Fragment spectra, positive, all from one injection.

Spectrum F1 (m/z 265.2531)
57.0708=40 [C4H9+] / 69.0707=39 [C5H9+ (loss of C13H24O)] / 71.0864=32 [C5H11+ (loss of C13H22O)] / 81.0705=31 [C6H9+ (loss of C12H24O)] / 83.0862=31 [C6H11+ (loss of C12H22O)] / 95.0862=37 [C7H11+ (loss of C11H22O)] / 97.1017=21 [C7H13+ (loss of C11H20O)] / 109.1016=32 [C8H13+ (loss of C10H20O)] / 157.0892=31 / 158.0601=27 / 167.9939=27 / 224.0200=45 / 250.0778=42 / 251.0612=100
Assignment: Composition C18H33O+; not identified further. Estimated probability 1.00. RT 34.9 min.

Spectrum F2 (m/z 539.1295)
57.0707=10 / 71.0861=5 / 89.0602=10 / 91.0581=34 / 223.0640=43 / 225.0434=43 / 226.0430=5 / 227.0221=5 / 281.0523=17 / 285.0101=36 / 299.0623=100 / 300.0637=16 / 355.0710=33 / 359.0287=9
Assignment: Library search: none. Formula: undetermined. Low-mass fragments fit 89.0602 C4H9O2+, 57.0707 C4H9+. RT 34.9 min.

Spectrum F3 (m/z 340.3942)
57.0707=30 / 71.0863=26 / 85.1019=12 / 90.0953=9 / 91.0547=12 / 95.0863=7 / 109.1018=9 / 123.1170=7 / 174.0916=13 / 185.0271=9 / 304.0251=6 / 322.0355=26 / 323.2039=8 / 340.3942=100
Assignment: Tentative composition C23H50N+. RT 34.9 min.

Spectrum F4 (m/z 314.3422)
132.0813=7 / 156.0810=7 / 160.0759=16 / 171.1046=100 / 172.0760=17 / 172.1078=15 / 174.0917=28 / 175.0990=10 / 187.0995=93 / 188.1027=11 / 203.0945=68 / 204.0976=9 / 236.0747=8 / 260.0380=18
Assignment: Tentative composition C20H44NO+. Some main peaks are unassigned, so the spectrum may be mixed. RT 34.8 min.

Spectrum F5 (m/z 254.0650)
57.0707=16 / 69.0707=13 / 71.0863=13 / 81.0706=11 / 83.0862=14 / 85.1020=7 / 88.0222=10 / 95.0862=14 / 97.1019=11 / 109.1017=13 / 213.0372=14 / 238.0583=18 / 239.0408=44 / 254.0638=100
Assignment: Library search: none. Formula: undetermined. Low-mass fragments fit 95.0862 C7H11+, 81.0706 C6H9+, 71.0863 C5H11+, 69.0707 C5H9+, 57.0707 C4H9+. RT 34.8 min.

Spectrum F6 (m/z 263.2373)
57.0707=21 [C4H9+] / 81.0707=17 [C6H9+ (loss of C12H22O)] / 95.0862=26 [C7H11+ (loss of C11H20O)] / 109.1016=29 [C8H13+ (loss of C10H18O)] / 121.1016=15 [C9H13+ (loss of C9H18O)] / 123.1173=17 [C9H15+ (loss of C9H16O)] / 135.1174=12 [C10H15+ (loss of C8H16O)] / 157.0890=34 / 172.0759=100 / 173.0110=13 / 207.0959=16 / 245.2268=19 [C18H29+ (loss of H2O)] / 246.0668=12 / 263.2361=35 [precursor]
Assignment: Composition C18H31O+; not identified further. Estimated probability 1.00. RT 34.9 min.

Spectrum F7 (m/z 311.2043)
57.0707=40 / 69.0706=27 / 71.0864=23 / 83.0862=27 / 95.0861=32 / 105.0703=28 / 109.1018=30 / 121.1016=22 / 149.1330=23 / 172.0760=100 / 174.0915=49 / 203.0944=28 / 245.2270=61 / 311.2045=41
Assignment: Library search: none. Formula: undetermined. Low-mass fragments fit 149.1330 C11H17+, 121.1016 C9H13+, 109.1018 C8H13+, 105.0703 C8H9+, 95.0861 C7H11+, 83.0862 C6H11+, 71.0864 C5H11+, 69.0706 C5H9+, 57.0707 C4H9+. RT 34.9 min.

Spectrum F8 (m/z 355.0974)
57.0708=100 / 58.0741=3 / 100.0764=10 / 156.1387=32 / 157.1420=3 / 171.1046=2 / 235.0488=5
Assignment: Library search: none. Formula: undetermined. Low-mass fragments fit 100.0764 C5H10NO+, 57.0708 C4H9+. RT 34.8 min.

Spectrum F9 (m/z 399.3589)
57.0707=19 [C4H9+] / 71.0863=12 [C5H11+] / 83.0862=6 [C6H11+] / 85.1019=9 [C6H13+] / 89.0604=26 / 101.0968=5 [C6H13O+] / 107.0708=71 [C4H11O3+] / 120.0811=6 [C8H10N+] / 172.0762=7 / 174.0916=16 / 199.0735=8 / 234.0583=5 / 296.2951=37 [C19H38NO+ (loss of C4H9NO2)] / 311.2948=100 [C20H39O2+ (loss of C3H8N2O)]
Assignment: Likely formula C23H46N2O3 ([M+H]+, ion C23H47N2O3+). Estimated probability 0.77. RT 34.9 min.

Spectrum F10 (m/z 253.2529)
57.0708=28 [C4H9+ (loss of C13H24O)] / 69.0707=22 [C5H9+ (loss of C12H24O)] / 71.0864=28 [C5H11+ (loss of C12H22O)] / 81.0706=27 [C6H9+ (loss of C11H24O)] / 83.0862=23 [C6H11+ (loss of C11H22O)] / 85.1018=12 [C6H13+ (loss of C11H20O)] / 95.0862=35 [C7H11+ (loss of C10H22O)] / 97.1018=18 [C7H13+ (loss of C10H20O)] / 99.0811=14 [C6H11O+ (loss of C11H22)] / 109.1017=29 [C8H13+ (loss of C9H20O)] / 123.1172=18 [C9H15+ (loss of C8H18O)] / 211.1487=21 / 238.0580=100 / 239.0408=92
Assignment: Tentative composition C17H33O+. Estimated probability 0.65. RT 34.9 min.

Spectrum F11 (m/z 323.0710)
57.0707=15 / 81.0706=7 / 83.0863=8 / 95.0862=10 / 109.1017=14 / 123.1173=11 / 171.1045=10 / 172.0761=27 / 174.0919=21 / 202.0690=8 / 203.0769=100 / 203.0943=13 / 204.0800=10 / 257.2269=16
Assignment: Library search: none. Candidate ion formulas, none certain: C14H15N2O5S+ (score 0.16, explains 91%). Low-mass fragments fit 109.1017 C8H13+, 95.0862 C7H11+, 83.0863 C6H11+, 81.0706 C6H9+, 57.0707 C4H9+. RT 34.9 min.

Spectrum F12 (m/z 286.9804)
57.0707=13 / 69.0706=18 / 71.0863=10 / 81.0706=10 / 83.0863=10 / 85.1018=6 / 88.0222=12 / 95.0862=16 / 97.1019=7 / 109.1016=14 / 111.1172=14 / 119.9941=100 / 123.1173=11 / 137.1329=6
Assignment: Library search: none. Formula: undetermined. Low-mass fragments fit 85.1018 C6H13+, 83.0863 C6H11+, 81.0706 C6H9+, 71.0863 C5H11+, 69.0706 C5H9+, 57.0707 C4H9+. RT 34.9 min.

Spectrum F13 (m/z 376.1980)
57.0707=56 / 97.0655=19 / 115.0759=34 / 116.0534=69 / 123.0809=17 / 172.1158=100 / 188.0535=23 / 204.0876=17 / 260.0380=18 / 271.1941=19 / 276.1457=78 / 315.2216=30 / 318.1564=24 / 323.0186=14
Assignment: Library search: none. Candidate ion formulas, none certain: C18H34NO3S2+ (score 0.08, explains 71%). Low-mass fragments fit 123.0809 C8H11O+, 115.0759 C6H11O2+, 97.0655 C6H9O+, 57.0707 C4H9+. RT 34.9 min.

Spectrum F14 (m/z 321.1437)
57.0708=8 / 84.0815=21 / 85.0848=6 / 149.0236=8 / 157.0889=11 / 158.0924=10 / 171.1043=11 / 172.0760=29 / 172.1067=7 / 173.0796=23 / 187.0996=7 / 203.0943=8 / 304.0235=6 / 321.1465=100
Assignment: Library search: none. Formula: undetermined. Low-mass fragments fit 84.0815 C5H10N+, 57.0708 C4H9+. RT 34.8 min.

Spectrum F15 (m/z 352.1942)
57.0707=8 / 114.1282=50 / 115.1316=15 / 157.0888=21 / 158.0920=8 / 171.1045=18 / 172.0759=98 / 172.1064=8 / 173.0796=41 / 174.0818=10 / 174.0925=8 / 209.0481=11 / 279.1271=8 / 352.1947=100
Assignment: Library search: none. Formula: undetermined. Low-mass fragments fit 114.1282 C7H16N+, 57.0707 C4H9+. RT 34.9 min.

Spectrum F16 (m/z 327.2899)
57.0708=38 [C4H9+] / 69.0707=19 [C5H9+] / 71.0863=32 [C5H11+] / 83.0863=15 [C6H11+] / 85.1019=17 [C6H13+] / 89.0604=15 / 95.0862=15 [C7H11+] / 98.9848=100 / 109.1017=20 [C8H13+] / 123.1174=15 [C9H15+] / 172.0760=28 / 174.0918=15 / 174.9925=15 / 311.2044=15
Assignment: Tentative composition C20H39O3+. Estimated probability 0.72. RT 34.9 min.

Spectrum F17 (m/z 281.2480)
57.0708=65 [C4H9+] / 69.0707=76 [C5H9+] / 81.0706=55 [C6H9+] / 83.0862=73 [C6H11+ (loss of C12H22O2)] / 95.0862=83 [C7H11+ (loss of C11H22O2)] / 97.1018=60 [C7H13+ (loss of C11H20O2)] / 109.1017=75 [C8H13+ (loss of C10H20O2)] / 171.0142=62 / 172.0141=67 / 172.0759=59 / 173.0109=100 / 226.0992=62 / 227.0942=88 / 266.0888=77
Assignment: Composition C18H33O2+; not identified further. Estimated probability 1.00. RT 34.8 min.

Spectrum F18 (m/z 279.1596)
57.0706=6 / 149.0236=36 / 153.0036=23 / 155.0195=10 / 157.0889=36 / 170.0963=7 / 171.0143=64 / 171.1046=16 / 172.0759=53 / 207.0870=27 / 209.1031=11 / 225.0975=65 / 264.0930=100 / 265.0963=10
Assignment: Likely formula C16H22O4 ([M+H]+, ion C16H23O4+). RT 34.9 min.

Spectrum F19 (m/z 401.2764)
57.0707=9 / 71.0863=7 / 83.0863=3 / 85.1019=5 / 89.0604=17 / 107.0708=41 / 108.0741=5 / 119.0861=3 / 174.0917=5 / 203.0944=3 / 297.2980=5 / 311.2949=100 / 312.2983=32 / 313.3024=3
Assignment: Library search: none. Formula: undetermined. Low-mass fragments fit 107.0708 C4H11O3+, 89.0604 C4H9O2+, 71.0863 C5H11+, 57.0707 C4H9+. RT 34.9 min.

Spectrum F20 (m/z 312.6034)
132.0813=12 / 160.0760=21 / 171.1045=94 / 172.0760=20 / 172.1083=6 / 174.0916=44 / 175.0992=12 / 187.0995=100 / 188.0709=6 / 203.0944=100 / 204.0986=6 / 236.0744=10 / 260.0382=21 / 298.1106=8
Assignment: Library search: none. Formula: undetermined. RT 34.9 min.

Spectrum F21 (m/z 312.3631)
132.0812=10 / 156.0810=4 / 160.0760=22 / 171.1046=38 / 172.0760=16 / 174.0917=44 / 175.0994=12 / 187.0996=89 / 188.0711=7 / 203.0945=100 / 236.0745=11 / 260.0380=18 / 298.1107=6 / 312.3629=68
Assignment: Tentative composition C21H46N+. A better scan would help confirm this. Some main peaks are unassigned, so the spectrum may be mixed. RT 34.8 min.

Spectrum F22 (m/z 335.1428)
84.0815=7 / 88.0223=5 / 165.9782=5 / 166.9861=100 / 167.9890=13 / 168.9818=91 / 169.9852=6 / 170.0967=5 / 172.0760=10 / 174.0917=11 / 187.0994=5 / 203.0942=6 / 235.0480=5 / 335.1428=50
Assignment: Likely calcium adduct ion: CaC11H27N4O3S+. Estimated probability 0.53. RT 34.9 min.

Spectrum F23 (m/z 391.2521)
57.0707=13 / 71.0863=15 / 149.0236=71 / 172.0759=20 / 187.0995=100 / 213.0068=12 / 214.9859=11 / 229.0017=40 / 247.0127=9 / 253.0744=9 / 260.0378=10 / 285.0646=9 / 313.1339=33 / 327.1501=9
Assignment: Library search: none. Formula: undetermined. Low-mass fragments fit 71.0863 C5H11+, 57.0707 C4H9+. RT 34.9 min.

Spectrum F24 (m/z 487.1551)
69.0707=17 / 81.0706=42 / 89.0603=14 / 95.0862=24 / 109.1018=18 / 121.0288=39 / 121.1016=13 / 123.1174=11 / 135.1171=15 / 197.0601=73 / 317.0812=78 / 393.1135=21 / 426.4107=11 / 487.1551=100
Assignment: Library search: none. Candidate ion formulas, none certain: C32H23O5+ (score 0.68, explains 83%). Assuming C32H23O5+: fragment formulas: 393.1135 C26H17O4+, 317.0812 C20H13O4+, 197.0601 C13H9O2+, 121.0288 C7H5O2+, 81.0706 C6H9+, 69.0707 C5H9+. RT 34.8 min.

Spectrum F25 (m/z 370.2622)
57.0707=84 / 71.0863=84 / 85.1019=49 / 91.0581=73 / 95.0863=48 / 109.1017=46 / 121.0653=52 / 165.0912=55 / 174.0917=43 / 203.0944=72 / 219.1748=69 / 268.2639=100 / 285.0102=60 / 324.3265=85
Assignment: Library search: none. Formula: undetermined. Low-mass fragments fit 121.0653 C8H9O+, 109.1017 C8H13+, 95.0863 C7H11+, 85.1019 C6H13+, 71.0863 C5H11+, 57.0707 C4H9+. RT 34.9 min.

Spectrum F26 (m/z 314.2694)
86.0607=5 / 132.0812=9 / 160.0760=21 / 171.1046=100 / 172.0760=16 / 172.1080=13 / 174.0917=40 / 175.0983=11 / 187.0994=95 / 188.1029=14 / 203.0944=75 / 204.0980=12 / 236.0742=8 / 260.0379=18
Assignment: Tentative composition C18H36NO3+. Some main peaks are unassigned, so the spectrum may be mixed. RT 34.9 min.

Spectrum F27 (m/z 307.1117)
57.0707=20 [C4H9+] / 71.0863=12 [C5H11+] / 84.0815=14 [C5H10N+] / 109.1017=11 [C8H13+ (loss of C7H6N2O3S)] / 149.0237=38 [C8H5O3+ (loss of C7H14N2S)] / 157.0889=23 [C11H11N+•] / 170.0966=10 / 171.1046=17 / 172.0760=100 [C11H10NO+ (loss of C4H9NO2S)] / 173.0798=11 / 174.0918=23 / 203.0939=13 / 292.1247=23 / 307.1109=38 [precursor]
Assignment: Tentative composition C15H19N2O3S+. Estimated probability 0.75. RT 34.9 min.

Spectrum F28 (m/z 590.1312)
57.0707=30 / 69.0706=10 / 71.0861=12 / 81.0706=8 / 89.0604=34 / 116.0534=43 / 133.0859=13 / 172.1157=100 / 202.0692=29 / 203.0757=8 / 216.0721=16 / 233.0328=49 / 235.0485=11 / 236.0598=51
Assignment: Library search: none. Formula: undetermined. Low-mass fragments fit 89.0604 C4H9O2+, 81.0706 C6H9+, 71.0861 C5H11+, 69.0706 C5H9+, 57.0707 C4H9+. RT 34.9 min.

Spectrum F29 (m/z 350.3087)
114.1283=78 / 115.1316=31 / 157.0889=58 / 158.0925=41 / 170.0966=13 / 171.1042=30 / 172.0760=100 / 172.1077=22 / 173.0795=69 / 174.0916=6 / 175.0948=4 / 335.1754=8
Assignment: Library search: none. Formula: undetermined. Low-mass fragments fit 114.1283 C7H16N+. RT 34.9 min.

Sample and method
Source given for the study: environmental samples
This injection: method: amino acid targeted analysis; material: fracking fluid
Dataset: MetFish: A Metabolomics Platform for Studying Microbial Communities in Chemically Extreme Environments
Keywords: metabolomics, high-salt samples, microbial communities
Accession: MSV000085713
